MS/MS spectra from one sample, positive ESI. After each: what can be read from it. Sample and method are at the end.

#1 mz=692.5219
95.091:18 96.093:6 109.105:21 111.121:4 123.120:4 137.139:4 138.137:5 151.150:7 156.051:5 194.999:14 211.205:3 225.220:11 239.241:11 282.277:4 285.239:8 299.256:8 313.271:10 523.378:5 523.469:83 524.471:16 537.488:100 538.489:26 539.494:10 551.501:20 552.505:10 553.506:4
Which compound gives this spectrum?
Tentative composition C37H75NO8P+. (p = 0.54). Eluted at 513 s.
Peaks:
551.501 C35H67O4+
537.488 C34H65O4+
523.378 C27H56O7P+
225.220 C15H29O+

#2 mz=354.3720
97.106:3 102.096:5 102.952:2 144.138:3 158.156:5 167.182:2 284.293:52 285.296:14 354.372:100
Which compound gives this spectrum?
Ion formula C23H48NO+; adduct and structure open. A better scan would help confirm this. Eluted at 522 s.

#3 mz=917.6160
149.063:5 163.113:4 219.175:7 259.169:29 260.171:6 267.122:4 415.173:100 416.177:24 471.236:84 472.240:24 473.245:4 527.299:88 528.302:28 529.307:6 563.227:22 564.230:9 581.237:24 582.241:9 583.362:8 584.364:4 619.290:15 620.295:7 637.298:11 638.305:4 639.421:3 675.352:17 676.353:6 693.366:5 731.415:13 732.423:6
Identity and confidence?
Likely CC(C)(C)c1cc(CCC(=O)OCC(CO)(COC(=O)CCc2cc(C(C)(C)C)c(O)c(C(C)(C)C)c2)COC(=O)CCc2cc(C(C)(C)C)c(O)c(C(C)(C)C)c2)cc(C(C)(C)C)c1O (C56H84O10, [M+H]+). (p = 0.72). Eluted at 523 s.
Candidates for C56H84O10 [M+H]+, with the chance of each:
72% CC(C)(C)c1cc(CCC(=O)OCC(CO)(COC(=O)CCc2cc(C(C)(C)C)c(O)c(C(C)(C)C)c2)COC(=O)CCc2cc(C(C)(C)C)c(O)c(C(C)(C)C)c2)cc(C(C)(C)C)c1O
28% other
Peaks:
731.415 C44H59O9+
693.366 C40H53O10+
675.352 C40H51O9+
637.298 C36H45O10+
619.290 C36H43O9+
583.362 C35H51O7+
581.237 C32H37O10+
563.227 C32H35O9+
527.299 C31H43O7+
267.122 C14H19O5+
259.169 C17H23O2+
219.175 C15H23O+ (*Cc1cc(C(C)(C)C)c(O)c(C(C)(C)C)c1)

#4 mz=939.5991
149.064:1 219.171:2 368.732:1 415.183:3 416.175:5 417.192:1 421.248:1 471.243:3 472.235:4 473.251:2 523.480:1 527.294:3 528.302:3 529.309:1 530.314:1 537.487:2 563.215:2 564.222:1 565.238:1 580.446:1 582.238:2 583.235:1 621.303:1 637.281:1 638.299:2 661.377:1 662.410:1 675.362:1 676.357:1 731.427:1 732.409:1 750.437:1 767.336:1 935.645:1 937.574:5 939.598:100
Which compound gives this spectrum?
Tentatively CC(C)(C)c1cc(CCC(=O)OCC(CO)(COC(=O)CCc2cc(C(C)(C)C)c(O)c(C(C)(C)C)c2)COC(=O)CCc2cc(C(C)(C)C)c(O)c(C(C)(C)C)c2)cc(C(C)(C)C)c1O (C56H84O10, [M+Na]+). Another ion of the same compound would help confirm this. (p = 0.67). Eluted at 524 s.
Peaks:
939.598 C56H84NaO10+ precursor
583.235 C33H36NaO8+
565.238 C30H38NaO9+
529.309 C36H42NaO2+
471.243 C27H35O7+
219.171 C13H24NaO+

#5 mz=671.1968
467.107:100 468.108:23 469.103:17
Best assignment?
No annotation. Eluted at 537 s.

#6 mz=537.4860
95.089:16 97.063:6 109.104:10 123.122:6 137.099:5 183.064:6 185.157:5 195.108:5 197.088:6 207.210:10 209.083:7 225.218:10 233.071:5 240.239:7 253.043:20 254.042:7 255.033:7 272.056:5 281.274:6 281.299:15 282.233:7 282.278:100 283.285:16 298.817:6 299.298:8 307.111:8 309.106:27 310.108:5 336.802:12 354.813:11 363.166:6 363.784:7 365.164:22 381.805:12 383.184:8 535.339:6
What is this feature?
Tentative composition C34H65O4+. Another ion of the same compound would help confirm this. Much of the strong signal is not assigned to this ion. Eluted at 551 s.

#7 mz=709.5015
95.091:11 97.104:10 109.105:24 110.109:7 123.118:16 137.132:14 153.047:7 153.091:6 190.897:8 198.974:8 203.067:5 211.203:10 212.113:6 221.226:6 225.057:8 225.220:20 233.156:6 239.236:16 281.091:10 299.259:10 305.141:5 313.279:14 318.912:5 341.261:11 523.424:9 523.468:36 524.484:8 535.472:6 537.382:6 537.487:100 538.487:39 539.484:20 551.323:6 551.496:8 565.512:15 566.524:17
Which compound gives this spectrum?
Likely formula C37H73O10P ([M+H]+, ion C37H74O10P+). (p = 0.75). Eluted at 553 s.
Peaks:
537.487 C34H65O4+
535.472 C34H63O4+
305.141 C17H21O5+
299.259 C18H35O3+
239.236 C16H31O+
233.156 C15H21O2+
225.220 C15H29O+
225.057 C14H9O3+
221.226 C16H29+
203.067 C5H16O6P+
153.091 C9H13O2+
137.132 C10H17+
123.118 C9H15+

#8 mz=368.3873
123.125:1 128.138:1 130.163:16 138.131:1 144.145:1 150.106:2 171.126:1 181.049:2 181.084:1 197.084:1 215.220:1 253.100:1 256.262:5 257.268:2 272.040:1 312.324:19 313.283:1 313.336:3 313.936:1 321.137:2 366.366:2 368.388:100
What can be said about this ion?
Ion formula C24H50NO+; adduct and structure open. A better scan would help confirm this. Eluted at 554 s.

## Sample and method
Species: Bacillus subtilis
Instrument: maXis
Strain: EA-CB0015
Genotype: morphotype T
Data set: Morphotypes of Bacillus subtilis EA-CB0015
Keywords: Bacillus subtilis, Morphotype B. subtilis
